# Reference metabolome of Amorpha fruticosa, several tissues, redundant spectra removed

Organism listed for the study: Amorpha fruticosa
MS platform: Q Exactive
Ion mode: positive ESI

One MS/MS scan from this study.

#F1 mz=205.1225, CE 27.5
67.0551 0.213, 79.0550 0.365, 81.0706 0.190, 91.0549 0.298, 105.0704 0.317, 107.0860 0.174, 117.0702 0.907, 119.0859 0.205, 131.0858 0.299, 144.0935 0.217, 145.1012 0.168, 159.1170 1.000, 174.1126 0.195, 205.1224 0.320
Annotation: Ion C13H17O2+, likely [M+H]+ of C13H16O2; structure open.
Assigned peaks: 67.0551 C5H7+ | 79.0550 C6H7+ | 81.0706 C6H9+ | 91.0549 C7H7+ | 105.0704 C8H9+ | 107.0860 C8H11+ (C5H6O2 lost) | 117.0702 C9H9+ (C4H8O2 lost) | 119.0859 C9H11+ (C4H6O2 lost) | 131.0858 C10H11+ (C3H6O2 lost) | 144.0935 C11H12+• | 145.1012 C11H13+ (C2H4O2 lost) | 159.1170 C12H15+ (CH2O2 lost) | 205.1224 C13H17O2+ (precursor)
Ranked candidates for C13H16O2 [M+H]+: CC=CC=CCC1=C(C=CC)C(=O)OC1: 21% | 4-methyl-7-propan-2-yl-4a,8a-dihydrochromen-2-one, CC1=CC(=O)OC2C=C(C(C)C)C=CC12: 6% | 3-Isovalidene-3alpha,4-dihydrophthalide, CC(C)CC=C1OC(=O)C2=CC=CCC12: 5% | C=CC1=CCC2C(=C)C(=O)OC2CC1C: 4% | none of these: 64%
